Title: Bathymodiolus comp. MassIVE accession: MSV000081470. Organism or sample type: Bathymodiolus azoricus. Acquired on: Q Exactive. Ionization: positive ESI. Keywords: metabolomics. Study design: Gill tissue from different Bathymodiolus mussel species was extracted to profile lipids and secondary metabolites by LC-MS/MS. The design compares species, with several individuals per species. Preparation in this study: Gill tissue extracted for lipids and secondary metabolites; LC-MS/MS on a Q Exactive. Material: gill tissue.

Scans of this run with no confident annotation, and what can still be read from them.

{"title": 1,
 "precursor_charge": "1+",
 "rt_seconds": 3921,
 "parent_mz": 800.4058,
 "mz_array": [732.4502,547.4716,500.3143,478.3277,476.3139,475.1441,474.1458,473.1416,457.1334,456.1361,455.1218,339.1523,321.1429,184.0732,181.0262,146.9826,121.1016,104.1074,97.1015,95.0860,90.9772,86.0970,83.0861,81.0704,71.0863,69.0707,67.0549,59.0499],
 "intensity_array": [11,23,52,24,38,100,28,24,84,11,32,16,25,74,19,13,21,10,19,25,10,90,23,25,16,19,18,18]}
Low-mass fragments fit 121.1016 C9H13+, 104.1074 C5H14NO+, 97.1015 C7H13+, 95.0860 C7H11+, 86.0970 C5H12N+, 83.0861 C6H11+, 81.0704 C6H9+, 71.0863 C5H11+, 69.0707 C5H9+, 67.0549 C5H7+, 59.0499 C3H7O+.

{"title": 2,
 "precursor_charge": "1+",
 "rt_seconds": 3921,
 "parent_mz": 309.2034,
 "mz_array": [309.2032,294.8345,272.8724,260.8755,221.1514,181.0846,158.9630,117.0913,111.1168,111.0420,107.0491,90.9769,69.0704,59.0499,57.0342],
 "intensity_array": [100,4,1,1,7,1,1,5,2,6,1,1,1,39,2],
 "annotation": ["C16H30NaO4+ (precursor)","","","","C12H22NaO2+","","","C6H13O2+","C8H15+","C4H8NaO2+","","","","C3H7O+","C3H5O+"]}
Tentatively 2,2,4-Trimethyl-1,3-pentadienol diisobutyrate, CC(C)C(=O)OCC(C)(C)C(OC(=O)C(C)C)C(C)C or a related isomer (C16H30O4, [M+Na]+).
Possible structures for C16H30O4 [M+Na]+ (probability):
- 2,2,4-Trimethyl-1,3-pentadienol diisobutyrate, CC(C)C(=O)OCC(C)(C)C(OC(=O)C(C)C)C(C)C, p=0.30
- something else, p=0.70

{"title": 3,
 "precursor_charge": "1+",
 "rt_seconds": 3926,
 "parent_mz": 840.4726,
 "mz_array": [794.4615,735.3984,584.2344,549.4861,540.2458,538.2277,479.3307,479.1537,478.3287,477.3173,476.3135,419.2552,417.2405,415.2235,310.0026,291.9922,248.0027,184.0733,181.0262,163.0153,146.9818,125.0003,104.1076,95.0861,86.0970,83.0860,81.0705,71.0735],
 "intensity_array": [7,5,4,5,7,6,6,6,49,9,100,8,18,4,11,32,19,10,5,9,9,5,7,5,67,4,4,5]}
Low-mass fragments fit 104.1076 C5H14NO+, 86.0970 C5H12N+.

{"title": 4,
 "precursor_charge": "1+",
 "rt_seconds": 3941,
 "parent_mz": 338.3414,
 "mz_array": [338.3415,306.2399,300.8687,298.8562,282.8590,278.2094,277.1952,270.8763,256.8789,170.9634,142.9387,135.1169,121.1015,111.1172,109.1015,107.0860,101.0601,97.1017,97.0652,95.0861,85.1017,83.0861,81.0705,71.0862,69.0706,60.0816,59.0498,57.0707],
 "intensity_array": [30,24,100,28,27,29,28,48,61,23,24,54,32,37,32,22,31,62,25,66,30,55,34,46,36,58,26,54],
 "annotation": ["C22H44NO+ (precursor)","","","","","","","","","","","C10H15+","C9H13+","C8H15+","C8H13+","C8H11+","","C7H13+","C6H9O+","C7H11+","C6H13+","C6H11+","C6H9+","C5H11+","C5H9+","C3H10N+","C3H7O+","C4H9+"]}
Composition C22H44NO+; not identified further.

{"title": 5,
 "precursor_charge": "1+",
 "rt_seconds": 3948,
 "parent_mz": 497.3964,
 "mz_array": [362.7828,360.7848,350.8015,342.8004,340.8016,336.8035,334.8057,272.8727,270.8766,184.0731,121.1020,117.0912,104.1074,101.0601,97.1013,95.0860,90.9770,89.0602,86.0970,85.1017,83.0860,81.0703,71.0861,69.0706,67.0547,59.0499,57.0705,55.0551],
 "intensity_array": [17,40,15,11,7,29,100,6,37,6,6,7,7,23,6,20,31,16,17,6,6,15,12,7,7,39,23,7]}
Low-mass fragments fit 121.1020 C9H13+, 117.0912 C6H13O2+, 104.1074 C5H14NO+, 101.0601 C5H9O2+, 97.1013 C7H13+, 95.0860 C7H11+, 89.0602 C4H9O2+, 86.0970 C5H12N+, 85.1017 C6H13+, 83.0860 C6H11+, 81.0703 C6H9+, 71.0861 C5H11+, 69.0706 C5H9+, 67.0547 C5H7+, 59.0499 C3H7O+, 57.0705 C4H9+. Commonly read as 89.0602 (polyethylene glycol unit), though other structures fit.

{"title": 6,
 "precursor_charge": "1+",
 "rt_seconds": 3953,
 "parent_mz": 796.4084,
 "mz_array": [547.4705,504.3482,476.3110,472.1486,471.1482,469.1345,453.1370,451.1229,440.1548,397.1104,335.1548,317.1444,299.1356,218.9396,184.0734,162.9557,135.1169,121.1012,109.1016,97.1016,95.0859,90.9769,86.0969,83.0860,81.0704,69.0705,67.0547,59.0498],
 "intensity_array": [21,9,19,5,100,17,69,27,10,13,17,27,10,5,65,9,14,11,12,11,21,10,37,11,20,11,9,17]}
Low-mass fragments fit 135.1169 C10H15+, 121.1012 C9H13+, 109.1016 C8H13+, 97.1016 C7H13+, 95.0859 C7H11+, 86.0969 C5H12N+, 83.0860 C6H11+, 81.0704 C6H9+, 69.0705 C5H9+, 67.0547 C5H7+, 59.0498 C3H7O+.

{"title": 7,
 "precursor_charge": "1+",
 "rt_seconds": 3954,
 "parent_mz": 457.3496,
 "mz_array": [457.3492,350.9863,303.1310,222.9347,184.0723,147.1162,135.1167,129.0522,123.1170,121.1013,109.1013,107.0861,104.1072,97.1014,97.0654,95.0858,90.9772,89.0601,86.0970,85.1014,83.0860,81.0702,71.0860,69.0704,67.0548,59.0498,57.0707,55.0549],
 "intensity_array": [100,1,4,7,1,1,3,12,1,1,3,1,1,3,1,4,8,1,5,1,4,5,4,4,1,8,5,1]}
Low-mass fragments fit 135.1167 C10H15+, 123.1170 C9H15+, 121.1013 C9H13+, 109.1013 C8H13+, 107.0861 C8H11+, 104.1072 C5H14NO+, 97.1014 C7H13+, 97.0654 C6H9O+, 95.0858 C7H11+, 89.0601 C4H9O2+, 86.0970 C5H12N+, 85.1014 C6H13+, 83.0860 C6H11+, 81.0702 C6H9+, 71.0860 C5H11+, 69.0704 C5H9+, 67.0548 C5H7+, 59.0498 C3H7O+, 55.0549 C4H7+.

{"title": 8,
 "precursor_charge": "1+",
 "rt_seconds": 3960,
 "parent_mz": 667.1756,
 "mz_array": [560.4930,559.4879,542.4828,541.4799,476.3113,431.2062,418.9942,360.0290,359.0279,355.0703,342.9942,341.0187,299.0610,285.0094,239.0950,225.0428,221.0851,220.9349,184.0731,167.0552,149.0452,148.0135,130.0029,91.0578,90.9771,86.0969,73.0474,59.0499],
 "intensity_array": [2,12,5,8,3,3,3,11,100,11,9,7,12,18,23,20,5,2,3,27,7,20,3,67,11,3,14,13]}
Likely siloxane background ion.

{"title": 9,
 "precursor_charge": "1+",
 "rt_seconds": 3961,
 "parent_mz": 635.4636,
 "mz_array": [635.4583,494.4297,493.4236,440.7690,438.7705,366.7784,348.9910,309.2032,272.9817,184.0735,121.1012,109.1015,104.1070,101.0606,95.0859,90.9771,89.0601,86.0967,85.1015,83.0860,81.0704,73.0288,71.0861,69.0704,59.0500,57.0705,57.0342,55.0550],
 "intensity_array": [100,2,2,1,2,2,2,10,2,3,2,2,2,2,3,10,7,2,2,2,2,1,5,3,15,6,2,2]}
Low-mass fragments fit 121.1012 C9H13+, 109.1015 C8H13+, 104.1070 C5H14NO+, 95.0859 C7H11+, 89.0601 C4H9O2+, 86.0967 C5H12N+, 85.1015 C6H13+, 83.0860 C6H11+, 81.0704 C6H9+, 73.0288 C3H5O2+, 71.0861 C5H11+, 69.0704 C5H9+, 57.0705 C4H9+, 57.0342 C3H5O+, 55.0550 C4H7+. Commonly read as 89.0601 (polyethylene glycol unit), though other structures fit.

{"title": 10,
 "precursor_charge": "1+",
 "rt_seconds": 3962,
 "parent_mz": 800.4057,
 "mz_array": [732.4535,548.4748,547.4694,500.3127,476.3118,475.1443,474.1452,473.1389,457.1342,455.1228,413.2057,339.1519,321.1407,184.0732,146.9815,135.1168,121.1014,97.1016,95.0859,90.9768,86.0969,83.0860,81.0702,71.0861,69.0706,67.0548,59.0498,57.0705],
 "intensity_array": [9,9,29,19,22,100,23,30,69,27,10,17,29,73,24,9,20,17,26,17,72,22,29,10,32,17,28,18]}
Low-mass fragments fit 135.1168 C10H15+, 121.1014 C9H13+, 97.1016 C7H13+, 95.0859 C7H11+, 86.0969 C5H12N+, 83.0860 C6H11+, 81.0702 C6H9+, 71.0861 C5H11+, 69.0706 C5H9+, 67.0548 C5H7+, 59.0498 C3H7O+, 57.0705 C4H9+.

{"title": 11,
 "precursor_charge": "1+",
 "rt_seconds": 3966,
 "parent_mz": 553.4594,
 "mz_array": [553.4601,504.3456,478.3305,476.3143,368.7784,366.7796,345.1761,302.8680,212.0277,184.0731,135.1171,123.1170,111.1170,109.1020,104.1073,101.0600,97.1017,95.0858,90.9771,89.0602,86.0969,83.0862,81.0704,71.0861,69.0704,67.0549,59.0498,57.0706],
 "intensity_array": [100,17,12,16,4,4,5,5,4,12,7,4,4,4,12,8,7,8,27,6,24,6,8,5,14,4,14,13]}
Low-mass fragments fit 135.1171 C10H15+, 123.1170 C9H15+, 111.1170 C8H15+, 109.1020 C8H13+, 104.1073 C5H14NO+, 101.0600 C5H9O2+, 97.1017 C7H13+, 95.0858 C7H11+, 89.0602 C4H9O2+, 86.0969 C5H12N+, 83.0862 C6H11+, 81.0704 C6H9+, 71.0861 C5H11+, 69.0704 C5H9+, 67.0549 C5H7+, 59.0498 C3H7O+, 57.0706 C4H9+. Commonly read as 104.1073 (choline), 89.0602 (polyethylene glycol unit), though other structures fit.

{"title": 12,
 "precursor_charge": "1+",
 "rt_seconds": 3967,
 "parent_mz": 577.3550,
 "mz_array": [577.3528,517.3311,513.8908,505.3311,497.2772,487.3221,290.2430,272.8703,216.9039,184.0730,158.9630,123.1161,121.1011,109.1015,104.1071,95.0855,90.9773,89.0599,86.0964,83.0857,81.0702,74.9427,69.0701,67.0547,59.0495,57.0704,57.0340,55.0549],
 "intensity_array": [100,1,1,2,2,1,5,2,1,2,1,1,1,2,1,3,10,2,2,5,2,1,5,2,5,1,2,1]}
Low-mass fragments fit 121.1011 C9H13+, 109.1015 C8H13+, 104.1071 C5H14NO+, 95.0855 C7H11+, 89.0599 C4H9O2+, 86.0964 C5H12N+, 83.0857 C6H11+, 81.0702 C6H9+, 69.0701 C5H9+, 67.0547 C5H7+, 59.0495 C3H7O+, 57.0704 C4H9+, 57.0340 C3H5O+, 55.0549 C4H7+. Commonly read as 89.0599 (polyethylene glycol unit), though other structures fit.

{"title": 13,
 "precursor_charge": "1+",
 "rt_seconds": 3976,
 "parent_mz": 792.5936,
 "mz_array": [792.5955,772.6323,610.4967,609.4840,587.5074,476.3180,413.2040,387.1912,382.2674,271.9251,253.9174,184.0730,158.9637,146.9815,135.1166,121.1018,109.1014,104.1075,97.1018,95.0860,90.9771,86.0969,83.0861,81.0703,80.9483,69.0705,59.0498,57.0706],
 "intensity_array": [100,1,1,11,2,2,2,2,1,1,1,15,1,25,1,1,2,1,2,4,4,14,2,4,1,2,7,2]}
Low-mass fragments fit 121.1018 C9H13+, 109.1014 C8H13+, 104.1075 C5H14NO+, 97.1018 C7H13+, 95.0860 C7H11+, 86.0969 C5H12N+, 83.0861 C6H11+, 81.0703 C6H9+, 69.0705 C5H9+, 59.0498 C3H7O+, 57.0706 C4H9+.

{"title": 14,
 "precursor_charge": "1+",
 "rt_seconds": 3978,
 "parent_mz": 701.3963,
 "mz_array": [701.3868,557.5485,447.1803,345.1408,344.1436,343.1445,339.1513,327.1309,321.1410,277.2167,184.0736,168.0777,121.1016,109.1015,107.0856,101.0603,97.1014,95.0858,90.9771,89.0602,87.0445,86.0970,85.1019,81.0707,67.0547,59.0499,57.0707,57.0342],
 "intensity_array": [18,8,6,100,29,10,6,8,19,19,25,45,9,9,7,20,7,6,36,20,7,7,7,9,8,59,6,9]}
Low-mass fragments fit 121.1016 C9H13+, 109.1015 C8H13+, 107.0856 C8H11+, 101.0603 C5H9O2+, 97.1014 C7H13+, 95.0858 C7H11+, 89.0602 C4H9O2+, 87.0445 C4H7O2+, 86.0970 C5H12N+, 85.1019 C6H13+, 81.0707 C6H9+, 67.0547 C5H7+, 57.0342 C3H5O+. Commonly read as 89.0602 (polyethylene glycol unit), though other structures fit.

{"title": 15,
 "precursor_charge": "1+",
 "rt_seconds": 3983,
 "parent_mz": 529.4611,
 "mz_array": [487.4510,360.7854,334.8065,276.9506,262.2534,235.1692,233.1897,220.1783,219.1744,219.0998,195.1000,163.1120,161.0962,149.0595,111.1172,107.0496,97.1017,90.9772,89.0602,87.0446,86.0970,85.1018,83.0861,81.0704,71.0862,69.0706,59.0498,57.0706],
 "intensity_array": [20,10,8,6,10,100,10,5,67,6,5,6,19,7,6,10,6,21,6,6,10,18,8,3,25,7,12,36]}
Neutral losses: C2H2O to 487.4510. Low-mass fragments fit 163.1120 C11H15O+, 111.1172 C8H15+, 107.0496 C7H7O+, 97.1017 C7H13+, 89.0602 C4H9O2+, 87.0446 C4H7O2+, 86.0970 C5H12N+, 85.1018 C6H13+, 83.0861 C6H11+, 71.0862 C5H11+, 69.0706 C5H9+, 59.0498 C3H7O+, 57.0706 C4H9+.

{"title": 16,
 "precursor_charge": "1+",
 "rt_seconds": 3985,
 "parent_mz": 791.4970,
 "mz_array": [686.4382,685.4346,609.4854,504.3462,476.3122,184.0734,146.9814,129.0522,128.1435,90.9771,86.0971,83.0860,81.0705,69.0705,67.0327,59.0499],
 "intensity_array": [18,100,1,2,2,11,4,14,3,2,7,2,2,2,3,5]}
Best ion formula, uncertain: C43H77KO8P+. Another ion of the same compound would help confirm this.

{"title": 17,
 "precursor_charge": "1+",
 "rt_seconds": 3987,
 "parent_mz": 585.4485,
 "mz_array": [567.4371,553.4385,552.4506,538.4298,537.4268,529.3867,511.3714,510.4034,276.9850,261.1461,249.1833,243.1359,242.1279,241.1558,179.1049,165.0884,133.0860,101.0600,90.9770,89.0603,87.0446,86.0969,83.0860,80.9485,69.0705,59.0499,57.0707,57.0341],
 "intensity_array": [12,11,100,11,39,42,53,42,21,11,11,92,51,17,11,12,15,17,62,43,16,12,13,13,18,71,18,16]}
Neutral losses: C4H8 to 529.3867. Low-mass fragments fit 133.0860 C6H13O3+, 101.0600 C5H9O2+, 89.0603 C4H9O2+, 87.0446 C4H7O2+, 86.0969 C5H12N+, 83.0860 C6H11+, 69.0705 C5H9+, 59.0499 C3H7O+, 57.0341 C3H5O+. Commonly read as 133.0860 (polyethylene glycol unit), 89.0603 (polyethylene glycol unit), though other structures fit.

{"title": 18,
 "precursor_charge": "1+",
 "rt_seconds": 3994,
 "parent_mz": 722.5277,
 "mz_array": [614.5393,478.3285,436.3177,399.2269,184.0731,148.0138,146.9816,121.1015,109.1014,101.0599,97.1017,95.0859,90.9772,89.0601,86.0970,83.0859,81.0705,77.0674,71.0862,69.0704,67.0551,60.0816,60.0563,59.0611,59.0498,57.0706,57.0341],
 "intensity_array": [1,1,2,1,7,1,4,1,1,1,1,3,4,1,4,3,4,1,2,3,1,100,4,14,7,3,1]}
Low-mass fragments fit 59.0611 C2H7N2+, 59.0498 C3H7O+.

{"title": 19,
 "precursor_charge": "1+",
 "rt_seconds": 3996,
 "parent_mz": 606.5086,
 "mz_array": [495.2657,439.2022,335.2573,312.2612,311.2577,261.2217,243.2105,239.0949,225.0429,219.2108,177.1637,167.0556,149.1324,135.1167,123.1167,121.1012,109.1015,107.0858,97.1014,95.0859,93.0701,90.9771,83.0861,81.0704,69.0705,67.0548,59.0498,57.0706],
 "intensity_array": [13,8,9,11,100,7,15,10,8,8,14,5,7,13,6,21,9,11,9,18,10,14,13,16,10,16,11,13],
 "annotation": ["","","","","","C18H29O+","C18H27+","","","C16H27+","C13H21+","","C11H17+","C10H15+","C9H15+","C9H13+","C8H13+","C8H11+","C7H13+","C7H11+","C7H9+","","C6H11+","C6H9+","C5H9+","C5H7+","C3H7O+","C4H9+"]}
Composition C37H68NO5+; not identified further. Class: Glycerolipids.
